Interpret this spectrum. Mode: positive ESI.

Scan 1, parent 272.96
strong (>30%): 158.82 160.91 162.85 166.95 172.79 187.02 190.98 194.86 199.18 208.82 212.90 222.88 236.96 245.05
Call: Likely inorganic or metal-containing ion. Confidence 0.65. RT 5.3 min.

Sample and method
Source given for the study: grassland soil
Instrument: Orbitrap Fusion
Preparation in this study: Soil extracted with water; analysed by LC-MS on an Orbitrap Fusion.
Study design: Water extract of grassland soil from a prairie biological station was analysed by LC-MS as a tutorial dataset.
This injection: setting: prairie grassland; extract: water; method: Orbitrap Fusion; material: soil
Data set: Konza Prairie soil LCMS analysis
Tags: soil, metals, grassland
